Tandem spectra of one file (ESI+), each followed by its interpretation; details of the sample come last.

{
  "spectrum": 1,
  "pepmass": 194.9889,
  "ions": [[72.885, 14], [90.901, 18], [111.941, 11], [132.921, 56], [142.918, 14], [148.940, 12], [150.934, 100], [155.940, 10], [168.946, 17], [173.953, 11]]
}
Likely inorganic or metal-containing ion. (p = 0.80). Elutes at 0.0 min.

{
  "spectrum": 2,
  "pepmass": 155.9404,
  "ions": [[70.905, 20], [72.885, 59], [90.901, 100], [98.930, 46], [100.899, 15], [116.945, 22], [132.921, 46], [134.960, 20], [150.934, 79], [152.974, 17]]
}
Likely inorganic or metal-containing ion. (p = 0.80). Elutes at 0.1 min.

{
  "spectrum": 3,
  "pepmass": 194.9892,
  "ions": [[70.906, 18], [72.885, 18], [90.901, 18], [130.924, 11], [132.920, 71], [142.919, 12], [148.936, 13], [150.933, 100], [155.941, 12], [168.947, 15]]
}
Likely inorganic or metal-containing ion. (p = 0.80). Elutes at 0.1 min.

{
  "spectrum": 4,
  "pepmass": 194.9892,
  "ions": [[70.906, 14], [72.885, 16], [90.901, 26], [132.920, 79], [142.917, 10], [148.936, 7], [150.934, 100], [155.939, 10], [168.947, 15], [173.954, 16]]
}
Likely inorganic or metal-containing ion. (p = 0.80). Elutes at 0.1 min.

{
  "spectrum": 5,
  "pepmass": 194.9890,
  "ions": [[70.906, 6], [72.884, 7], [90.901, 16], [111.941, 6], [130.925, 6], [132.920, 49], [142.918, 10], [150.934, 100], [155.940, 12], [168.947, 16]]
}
Likely inorganic or metal-containing ion. (p = 0.80). Elutes at 0.2 min.

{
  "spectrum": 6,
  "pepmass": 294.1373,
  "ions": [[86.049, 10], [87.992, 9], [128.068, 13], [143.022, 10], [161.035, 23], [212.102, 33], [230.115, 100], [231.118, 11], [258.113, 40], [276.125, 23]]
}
Mass differences fit H2O to 276.125, 2 H2O to 258.113. Elutes at 0.4 min.

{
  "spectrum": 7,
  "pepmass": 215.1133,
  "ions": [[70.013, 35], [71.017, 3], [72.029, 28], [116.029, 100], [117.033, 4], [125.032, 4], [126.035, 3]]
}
Likely inorganic or metal-containing ion. This scan alone may not settle the call. (p = 0.76). Elutes at 0.4 min.

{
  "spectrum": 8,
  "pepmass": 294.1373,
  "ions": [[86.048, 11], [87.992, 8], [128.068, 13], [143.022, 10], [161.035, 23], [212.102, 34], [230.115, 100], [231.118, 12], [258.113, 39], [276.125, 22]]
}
Mass differences fit H2O to 276.125. Elutes at 0.4 min.

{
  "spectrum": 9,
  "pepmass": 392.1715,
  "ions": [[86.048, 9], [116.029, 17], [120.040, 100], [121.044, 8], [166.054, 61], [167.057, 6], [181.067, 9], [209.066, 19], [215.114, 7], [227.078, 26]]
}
Tentative composition C20H26NO7+. Much of the strong signal is not assigned to this ion. Elutes at 0.6 min.

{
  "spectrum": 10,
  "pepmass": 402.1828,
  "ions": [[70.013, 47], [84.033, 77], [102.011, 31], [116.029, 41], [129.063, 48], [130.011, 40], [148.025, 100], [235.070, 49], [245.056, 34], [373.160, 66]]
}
No confident match or formula. Elutes at 0.9 min.

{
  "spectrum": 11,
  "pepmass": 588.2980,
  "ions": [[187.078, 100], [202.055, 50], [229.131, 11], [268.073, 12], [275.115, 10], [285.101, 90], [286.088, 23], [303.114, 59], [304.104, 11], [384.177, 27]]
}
Formula candidates: C30H47NNaO7S+ (score 0.09, explains 100%). Elutes at 1.0 min.

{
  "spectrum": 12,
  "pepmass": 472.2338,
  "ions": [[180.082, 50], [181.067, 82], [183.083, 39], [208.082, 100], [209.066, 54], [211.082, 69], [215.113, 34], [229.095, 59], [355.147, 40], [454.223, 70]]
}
Mass differences fit H2O to 454.223. Elutes at 1.2 min.

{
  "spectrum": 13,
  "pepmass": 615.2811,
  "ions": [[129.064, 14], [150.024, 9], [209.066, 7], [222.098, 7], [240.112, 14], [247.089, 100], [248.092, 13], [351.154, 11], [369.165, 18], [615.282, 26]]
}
Formula candidates: C32H38F3N4O5+ (score 0.09, explains 96%). Elutes at 1.8 min.

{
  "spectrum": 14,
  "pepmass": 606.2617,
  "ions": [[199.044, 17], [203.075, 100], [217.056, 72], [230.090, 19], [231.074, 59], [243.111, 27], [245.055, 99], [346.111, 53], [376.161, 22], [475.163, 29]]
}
No annotation. Elutes at 1.8 min.

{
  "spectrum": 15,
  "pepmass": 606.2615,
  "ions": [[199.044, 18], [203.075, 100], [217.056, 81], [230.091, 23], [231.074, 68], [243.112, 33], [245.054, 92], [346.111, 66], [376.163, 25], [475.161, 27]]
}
No annotation. Elutes at 1.8 min.

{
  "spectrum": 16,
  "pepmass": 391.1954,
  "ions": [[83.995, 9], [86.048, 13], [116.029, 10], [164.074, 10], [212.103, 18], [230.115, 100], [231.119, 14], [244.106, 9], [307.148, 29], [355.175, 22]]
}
Mass differences fit 2 H2O to 355.175. Elutes at 1.8 min.

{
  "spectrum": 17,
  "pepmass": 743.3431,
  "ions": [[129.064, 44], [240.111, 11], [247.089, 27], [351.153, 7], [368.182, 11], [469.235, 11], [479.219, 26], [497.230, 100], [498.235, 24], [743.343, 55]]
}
No annotation. Elutes at 1.8 min.

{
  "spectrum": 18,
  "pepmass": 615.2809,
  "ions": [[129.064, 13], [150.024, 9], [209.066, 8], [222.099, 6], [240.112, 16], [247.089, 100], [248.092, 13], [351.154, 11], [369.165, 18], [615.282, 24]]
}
Formula candidates: C32H38F3N4O5+ (score 0.09, explains 96%). Elutes at 1.9 min.

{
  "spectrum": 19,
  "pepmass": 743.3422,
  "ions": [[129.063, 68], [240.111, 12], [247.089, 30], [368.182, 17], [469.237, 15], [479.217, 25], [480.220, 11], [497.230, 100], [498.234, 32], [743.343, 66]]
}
No confident match or formula. Elutes at 2.0 min.

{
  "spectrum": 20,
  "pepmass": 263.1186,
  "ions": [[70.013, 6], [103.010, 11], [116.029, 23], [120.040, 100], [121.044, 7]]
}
Formula candidates: C9H19N4O3S+ (score 0.09, explains 75%). Elutes at 2.2 min.

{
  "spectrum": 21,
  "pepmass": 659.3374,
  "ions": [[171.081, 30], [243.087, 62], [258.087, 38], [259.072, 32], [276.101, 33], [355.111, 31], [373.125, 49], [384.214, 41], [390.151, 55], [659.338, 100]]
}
Formula candidates: C31H51N2O13+ (score 0.10, explains 95%). Elutes at 2.2 min.

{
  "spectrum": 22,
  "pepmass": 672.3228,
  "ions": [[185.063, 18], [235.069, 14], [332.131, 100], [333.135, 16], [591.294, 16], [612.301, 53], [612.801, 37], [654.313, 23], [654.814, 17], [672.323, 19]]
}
Mass differences fit H2O to 654.313, C2H4O2 to 612.301. Elutes at 2.4 min.

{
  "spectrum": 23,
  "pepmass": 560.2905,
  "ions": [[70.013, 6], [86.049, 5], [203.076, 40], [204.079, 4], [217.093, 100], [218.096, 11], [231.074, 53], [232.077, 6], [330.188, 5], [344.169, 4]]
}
Formula candidates: C27H46NO9S+ (score 0.13, explains 92%). Elutes at 2.5 min.

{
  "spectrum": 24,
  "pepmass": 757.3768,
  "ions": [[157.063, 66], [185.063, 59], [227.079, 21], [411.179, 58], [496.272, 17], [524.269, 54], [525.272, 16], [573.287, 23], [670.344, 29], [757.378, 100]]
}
Formula candidates: C40H57N2O10S+ (score 0.17, explains 97%). Elutes at 2.5 min.

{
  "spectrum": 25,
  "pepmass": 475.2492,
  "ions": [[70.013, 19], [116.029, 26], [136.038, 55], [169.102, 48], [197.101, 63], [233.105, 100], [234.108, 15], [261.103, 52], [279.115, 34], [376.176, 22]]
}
Fragments with one fitting formula: 169.102 C13H13+. Formula candidates: C22H39N2O7S+ (score 0.09, explains 93%). Elutes at 2.7 min.

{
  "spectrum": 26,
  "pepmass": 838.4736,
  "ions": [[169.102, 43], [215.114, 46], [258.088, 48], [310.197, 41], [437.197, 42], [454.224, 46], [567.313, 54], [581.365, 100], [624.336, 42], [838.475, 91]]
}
Fragments with one fitting formula: 169.102 C13H13+. Elutes at 3.0 min.

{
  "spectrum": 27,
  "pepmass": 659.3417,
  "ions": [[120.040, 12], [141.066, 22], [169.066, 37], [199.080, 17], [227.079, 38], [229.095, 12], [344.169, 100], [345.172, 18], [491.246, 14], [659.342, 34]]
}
Formula candidates: C31H51N2O13+ (score 0.22, explains 97%). Elutes at 3.1 min.

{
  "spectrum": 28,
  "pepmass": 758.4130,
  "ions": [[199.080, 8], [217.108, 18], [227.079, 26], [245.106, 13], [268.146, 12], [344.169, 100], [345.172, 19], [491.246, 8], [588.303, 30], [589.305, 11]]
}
Formula candidates: C41H60NO12+ (score 0.20, explains 91%). Elutes at 3.2 min.

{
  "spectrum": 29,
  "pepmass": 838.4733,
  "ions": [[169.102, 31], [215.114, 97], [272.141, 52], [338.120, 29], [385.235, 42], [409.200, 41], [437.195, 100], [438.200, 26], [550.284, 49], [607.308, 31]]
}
Fragments with one fitting formula: 169.102 C13H13+. Elutes at 3.2 min.

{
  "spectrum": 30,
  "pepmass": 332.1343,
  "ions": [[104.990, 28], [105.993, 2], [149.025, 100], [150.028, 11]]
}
Tentative composition C14H22NO8+. (p = 0.51). Elutes at 4.1 min.
Annotated peaks: 149.025 = C8H5O3+ loss of C6H17NO5

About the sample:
Organism or sample type: Xenorhabdus hominickii
MS platform: impact HD
Run details: setting: growth temperature 30 C; extract: water; medium: DSMZ medium 535; strain: DSM 17903
Study: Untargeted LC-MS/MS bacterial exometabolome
Keywords: Natural products
Repository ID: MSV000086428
